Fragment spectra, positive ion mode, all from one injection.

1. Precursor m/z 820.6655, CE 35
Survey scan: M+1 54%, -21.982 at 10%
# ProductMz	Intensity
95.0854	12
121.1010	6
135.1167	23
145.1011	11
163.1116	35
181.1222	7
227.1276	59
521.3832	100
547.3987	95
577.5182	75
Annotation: Tentative composition C49H90NO8+. Retention time: 527 s.
Peak assignments: 577.5182 C37H69O4+; 547.3987 C33H55O6+; 521.3832 C31H53O6+; 227.1276 C12H19O4+; 181.1222 C11H17O2+; 163.1116 C11H15O+; 145.1011 C11H13+; 135.1167 C10H15+; 121.1010 C9H13+; 95.0854 C7H11+

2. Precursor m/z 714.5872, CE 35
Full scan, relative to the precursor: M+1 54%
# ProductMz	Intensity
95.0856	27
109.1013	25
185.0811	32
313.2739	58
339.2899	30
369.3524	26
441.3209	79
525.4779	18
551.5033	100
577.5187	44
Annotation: Tentative composition C41H80NO8+. Retention time: 528 s.
Peak assignments: 577.5187 C37H69O4+; 551.5033 C35H67O4+; 441.3209 C25H45O6+; 339.2899 C21H39O3+; 313.2739 C19H37O3+; 185.0811 C9H13O4+; 109.1013 C8H13+; 95.0856 C7H11+

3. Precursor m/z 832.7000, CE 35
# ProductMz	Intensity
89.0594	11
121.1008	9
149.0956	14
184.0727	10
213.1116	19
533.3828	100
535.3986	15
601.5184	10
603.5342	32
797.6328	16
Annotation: Fragments with one fitting formula: 149.0956 C10H13O+, 121.1008 C9H13+, 89.0594 C4H9O2+. No confident formula. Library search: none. Retention time: 528 s.

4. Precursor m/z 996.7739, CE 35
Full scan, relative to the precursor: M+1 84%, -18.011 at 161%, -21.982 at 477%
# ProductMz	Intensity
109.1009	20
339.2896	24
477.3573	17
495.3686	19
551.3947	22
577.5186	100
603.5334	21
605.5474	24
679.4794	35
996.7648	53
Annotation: Fragments with one fitting formula: 109.1009 C8H13+. No confident formula. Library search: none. Retention time: 528 s.

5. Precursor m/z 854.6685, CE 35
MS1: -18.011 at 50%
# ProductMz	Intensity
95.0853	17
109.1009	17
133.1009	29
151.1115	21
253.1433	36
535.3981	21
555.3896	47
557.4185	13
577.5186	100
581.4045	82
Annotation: Probably HexCer 41:0;O4, C47H93NO10, as [M+Na]+. Another ion of the same compound would help confirm this. Retention time: 528 s.
Peak assignments: 577.5186 C37H69O4+; 253.1433 C14H21O4+; 151.1115 C10H15O+; 133.1009 C10H13+; 109.1009 C8H13+; 95.0853 C7H11+

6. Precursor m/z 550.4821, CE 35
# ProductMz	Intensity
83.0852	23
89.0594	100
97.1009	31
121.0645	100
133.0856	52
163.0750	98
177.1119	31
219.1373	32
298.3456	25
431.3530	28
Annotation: Tentative composition C34H64NO4+. Retention time: 528 s.
Peak assignments: 298.3456 C20H44N+; 219.1373 C14H19O2+; 163.0750 C10H11O2+; 121.0645 C8H9O+; 97.1009 C7H13+; 83.0852 C6H11+

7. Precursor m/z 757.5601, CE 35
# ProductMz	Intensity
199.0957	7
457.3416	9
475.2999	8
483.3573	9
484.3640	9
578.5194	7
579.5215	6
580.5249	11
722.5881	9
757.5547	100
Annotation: Tentative composition C44H78NaO8+. A better scan would help confirm this. The spectrum may be mixed. Retention time: 529 s.

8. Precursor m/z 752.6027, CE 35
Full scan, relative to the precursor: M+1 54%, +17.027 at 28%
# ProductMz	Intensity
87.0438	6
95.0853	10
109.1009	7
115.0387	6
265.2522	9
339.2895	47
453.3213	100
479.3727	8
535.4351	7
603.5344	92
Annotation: Tentative composition C44H82NO8+. Retention time: 529 s.
Peak assignments: 603.5344 C39H71O4+; 535.4351 C33H59O5+; 479.3727 C29H51O5+; 453.3213 C26H45O6+; 339.2895 C21H39O3+; 265.2522 C18H33O+; 115.0387 C5H7O3+; 109.1009 C8H13+; 95.0853 C7H11+; 87.0438 C4H7O2+

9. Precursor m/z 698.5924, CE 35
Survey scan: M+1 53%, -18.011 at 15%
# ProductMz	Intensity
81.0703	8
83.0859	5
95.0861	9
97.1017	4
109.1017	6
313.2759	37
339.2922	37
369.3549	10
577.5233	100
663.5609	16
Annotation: Tentative composition C41H80NO7+. Retention time: 529 s.

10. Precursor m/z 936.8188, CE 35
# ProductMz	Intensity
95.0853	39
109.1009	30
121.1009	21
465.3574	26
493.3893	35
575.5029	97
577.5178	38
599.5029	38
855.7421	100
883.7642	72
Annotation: Likely formula C57H106O8 ([M+NH4]+, ion C57H110NO8+). The spectrum may be mixed. Retention time: 530 s.
Peak assignments: 855.7421 C55H99O6+; 577.5178 C37H69O4+; 575.5029 C37H67O4+; 493.3893 C30H53O5+; 465.3574 C28H49O5+; 121.1009 C9H13+; 109.1009 C8H13+; 95.0853 C7H11+

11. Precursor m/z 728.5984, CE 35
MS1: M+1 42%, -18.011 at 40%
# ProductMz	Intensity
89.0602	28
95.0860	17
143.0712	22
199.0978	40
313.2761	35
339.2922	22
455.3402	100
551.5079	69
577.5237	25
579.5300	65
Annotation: No confident formula. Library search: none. Retention time: 530 s.

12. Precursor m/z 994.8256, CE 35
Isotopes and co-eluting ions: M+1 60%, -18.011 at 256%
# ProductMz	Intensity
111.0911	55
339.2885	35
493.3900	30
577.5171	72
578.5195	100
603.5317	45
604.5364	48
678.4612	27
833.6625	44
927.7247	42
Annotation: Fragments with one fitting formula: 111.0911 C6H11N2+. No confident formula. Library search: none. Retention time: 531 s.

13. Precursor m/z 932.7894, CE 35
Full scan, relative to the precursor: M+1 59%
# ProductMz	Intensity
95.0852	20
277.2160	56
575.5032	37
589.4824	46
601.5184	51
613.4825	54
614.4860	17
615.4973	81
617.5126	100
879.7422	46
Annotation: Likely formula C57H102O8 ([M+NH4]+, ion C57H106NO8+). Retention time: 532 s.
Peak assignments: 879.7422 C57H99O6+; 617.5126 C39H69O5+; 615.4973 C39H67O5+; 601.5184 C39H69O4+; 589.4824 C37H65O5+; 575.5032 C37H67O4+; 277.2160 C18H29O2+; 95.0852 C7H11+

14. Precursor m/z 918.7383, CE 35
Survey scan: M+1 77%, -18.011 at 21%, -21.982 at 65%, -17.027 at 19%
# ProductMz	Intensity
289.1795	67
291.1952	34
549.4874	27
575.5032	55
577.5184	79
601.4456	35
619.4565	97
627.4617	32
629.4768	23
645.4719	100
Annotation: Tentative composition C55H100NO9+. Retention time: 532 s.
Peak assignments: 645.4719 C39H65O7+; 629.4768 C39H65O6+; 619.4565 C37H63O7+; 601.4456 C37H61O6+; 577.5184 C37H69O4+; 575.5032 C37H67O4+; 549.4874 C35H65O4+; 291.1952 C18H27O3+; 289.1795 C18H25O3+

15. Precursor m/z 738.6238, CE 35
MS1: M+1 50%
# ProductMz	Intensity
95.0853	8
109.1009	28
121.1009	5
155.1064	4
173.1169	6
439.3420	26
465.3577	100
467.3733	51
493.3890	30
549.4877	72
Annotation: Tentative composition C44H84NO7+. Retention time: 532 s.
Peak assignments: 549.4877 C35H65O4+; 493.3890 C30H53O5+; 467.3733 C28H51O5+; 465.3577 C28H49O5+; 439.3420 C26H47O5+; 173.1169 C9H17O3+; 155.1064 C9H15O2+; 121.1009 C9H13+; 109.1009 C8H13+; 95.0853 C7H11+

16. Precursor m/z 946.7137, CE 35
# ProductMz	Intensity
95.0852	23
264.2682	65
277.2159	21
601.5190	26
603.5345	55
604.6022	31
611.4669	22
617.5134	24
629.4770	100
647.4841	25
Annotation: The ion is C52H100NO13+. Likely class: Sphingolipids. Retention time: 533 s.
Peak assignments: 604.6022 C40H78NO2+; 603.5345 C39H71O4+; 277.2159 C18H29O2+; 264.2682 C18H34N+; 95.0852 C7H11+

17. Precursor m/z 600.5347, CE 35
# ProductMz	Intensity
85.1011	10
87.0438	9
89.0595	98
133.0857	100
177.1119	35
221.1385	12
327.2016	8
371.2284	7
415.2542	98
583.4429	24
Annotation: Fragments with one fitting formula: 133.0857 C6H13O3+, 89.0595 C4H9O2+, 87.0438 C4H7O2+, 85.1011 C6H13+. Possible markers: 133.0857 (polyethylene glycol unit), 89.0595 (polyethylene glycol unit). No confident formula. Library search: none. Retention time: 533 s.

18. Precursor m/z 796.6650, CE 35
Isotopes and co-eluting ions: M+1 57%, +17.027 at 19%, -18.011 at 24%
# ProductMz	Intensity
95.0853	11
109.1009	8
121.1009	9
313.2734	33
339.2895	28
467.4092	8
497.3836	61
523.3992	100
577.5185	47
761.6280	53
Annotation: Tentative composition C47H90NO8+. Retention time: 533 s.
Peak assignments: 761.6280 C47H85O7+; 577.5185 C37H69O4+; 523.3992 C31H55O6+; 497.3836 C29H53O6+; 467.4092 C29H55O4+; 339.2895 C21H39O3+; 313.2734 C19H37O3+; 121.1009 C9H13+; 109.1009 C8H13+; 95.0853 C7H11+

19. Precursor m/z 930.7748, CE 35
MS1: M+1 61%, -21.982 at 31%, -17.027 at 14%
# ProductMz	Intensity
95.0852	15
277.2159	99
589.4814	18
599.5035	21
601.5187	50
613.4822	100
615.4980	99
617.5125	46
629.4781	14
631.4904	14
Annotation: Tentative composition C57H104NO8+. Retention time: 533 s.
Peak assignments: 631.4904 C39H67O6+; 629.4781 C39H65O6+; 617.5125 C39H69O5+; 615.4980 C39H67O5+; 613.4822 C39H65O5+; 601.5187 C39H69O4+; 599.5035 C39H67O4+; 589.4814 C37H65O5+; 277.2159 C18H29O2+; 95.0852 C7H11+

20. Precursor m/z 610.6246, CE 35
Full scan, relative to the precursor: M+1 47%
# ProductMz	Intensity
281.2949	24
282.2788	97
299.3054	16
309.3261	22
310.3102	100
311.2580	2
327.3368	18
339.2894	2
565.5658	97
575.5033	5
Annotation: Mass differences fit C2H7N to 565.5658. Ranked ion formulas (unconfirmed): C38H80N3O2+ (87% of fragment height). Top candidate: [M+H]+ of C38H79N3O2. Under C38H80N3O2+: peaks explained: 565.5658 C36H73N2O2+, 327.3368 C20H43N2O+, 310.3102 C20H40NO+, 309.3261 C20H41N2+, 299.3054 C18H39N2O+, 282.2788 C18H36NO+, 281.2949 C18H37N2+. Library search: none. Retention time: 534 s.

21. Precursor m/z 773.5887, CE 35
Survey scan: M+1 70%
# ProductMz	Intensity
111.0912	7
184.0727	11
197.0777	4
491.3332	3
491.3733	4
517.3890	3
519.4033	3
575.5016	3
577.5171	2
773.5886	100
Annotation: Fragments with one fitting formula: 111.0912 C6H11N2+. No confident formula. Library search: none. Retention time: 534 s.

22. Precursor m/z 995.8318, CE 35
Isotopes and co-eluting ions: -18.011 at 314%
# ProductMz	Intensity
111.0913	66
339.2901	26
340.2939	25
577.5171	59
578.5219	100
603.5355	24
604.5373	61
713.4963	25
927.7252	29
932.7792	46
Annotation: Fragments with one fitting formula: 111.0913 C6H11N2+. No confident formula. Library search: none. Retention time: 534 s.

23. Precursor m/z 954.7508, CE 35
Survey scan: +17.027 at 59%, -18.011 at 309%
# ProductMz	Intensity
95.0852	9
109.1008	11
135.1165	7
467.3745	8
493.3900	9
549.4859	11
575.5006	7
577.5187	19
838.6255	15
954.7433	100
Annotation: Fragments with one fitting formula: 135.1165 C10H15+, 109.1008 C8H13+, 95.0852 C7H11+. No confident formula. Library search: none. Retention time: 535 s.

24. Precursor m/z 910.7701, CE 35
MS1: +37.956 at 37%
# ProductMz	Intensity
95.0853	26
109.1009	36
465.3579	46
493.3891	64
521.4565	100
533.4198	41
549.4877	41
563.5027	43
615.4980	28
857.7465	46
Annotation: Fragments with one fitting formula: 109.1009 C8H13+, 95.0853 C7H11+. No confident formula. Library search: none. Retention time: 536 s.

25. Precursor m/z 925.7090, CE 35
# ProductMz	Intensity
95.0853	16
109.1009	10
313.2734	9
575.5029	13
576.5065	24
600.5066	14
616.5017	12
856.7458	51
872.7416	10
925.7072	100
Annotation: Tentative composition C55H98NaO9+. Another ion of the same compound would help confirm this. The spectrum may be mixed. Retention time: 536 s.
Peak assignments: 925.7072 precursor; 575.5029 C37H67O4+; 313.2734 C19H37O3+; 109.1009 C8H13+; 95.0853 C7H11+

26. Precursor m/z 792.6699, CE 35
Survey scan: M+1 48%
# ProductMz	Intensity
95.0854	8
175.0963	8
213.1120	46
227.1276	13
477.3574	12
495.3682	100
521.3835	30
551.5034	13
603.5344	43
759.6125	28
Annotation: Tentative composition C48H90NO7+. Retention time: 536 s.
Peak assignments: 603.5344 C39H71O4+; 551.5034 C35H67O4+; 521.3835 C31H53O6+; 495.3682 C29H51O6+; 477.3574 C29H49O5+; 227.1276 C12H19O4+; 213.1120 C11H17O4+; 175.0963 C8H15O4+; 95.0854 C7H11+

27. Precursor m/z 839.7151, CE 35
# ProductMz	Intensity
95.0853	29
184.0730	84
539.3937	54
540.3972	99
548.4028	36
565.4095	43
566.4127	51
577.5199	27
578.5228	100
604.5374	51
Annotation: Fragments with one fitting formula: 95.0853 C7H11+. No confident formula. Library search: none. The spectrum may be mixed. Retention time: 536 s.

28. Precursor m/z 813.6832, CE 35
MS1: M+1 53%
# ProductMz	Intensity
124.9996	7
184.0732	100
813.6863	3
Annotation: Likely formula C47H93N2O6P ([M+H]+, ion C47H94N2O6P+). Likely class: Sphingolipids. Retention time: 537 s.
Peak assignments: 813.6863 precursor; 184.0732 C5H15NO4P+; 124.9996 C2H6O4P+

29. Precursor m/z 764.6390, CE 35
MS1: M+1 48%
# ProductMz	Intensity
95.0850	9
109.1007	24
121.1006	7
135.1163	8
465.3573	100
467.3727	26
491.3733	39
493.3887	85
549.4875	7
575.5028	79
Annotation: Likely formula C46H82O7 ([M+NH4]+, ion C46H86NO7+). Likely class: Glycerolipids. Retention time: 537 s.
Peak assignments: 575.5028 C37H67O4+; 549.4875 C35H65O4+; 493.3887 C30H53O5+; 491.3733 C30H51O5+; 467.3727 C28H51O5+; 465.3573 C28H49O5+; 135.1163 C10H15+; 121.1006 C9H13+; 109.1007 C8H13+; 95.0850 C7H11+

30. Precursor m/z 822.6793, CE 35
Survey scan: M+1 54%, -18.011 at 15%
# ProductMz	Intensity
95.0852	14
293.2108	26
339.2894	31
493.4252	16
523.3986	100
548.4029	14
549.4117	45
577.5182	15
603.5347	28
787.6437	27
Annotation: Tentative composition C49H92NO8+. Retention time: 537 s.
Peak assignments: 787.6437 C49H87O7+; 603.5347 C39H71O4+; 577.5182 C37H69O4+; 549.4117 C33H57O6+; 523.3986 C31H55O6+; 493.4252 C31H57O4+; 339.2894 C21H39O3+; 293.2108 C18H29O3+; 95.0852 C7H11+

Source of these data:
Source: Homo sapiens
Mass spectrometer: Obitrap ID-X Tribrid
Clinical group: deceased body donor
Decomposition stage: Fresh
Time: 2-10 days (fresh, pre-placement)
Material: tibial bone
Method: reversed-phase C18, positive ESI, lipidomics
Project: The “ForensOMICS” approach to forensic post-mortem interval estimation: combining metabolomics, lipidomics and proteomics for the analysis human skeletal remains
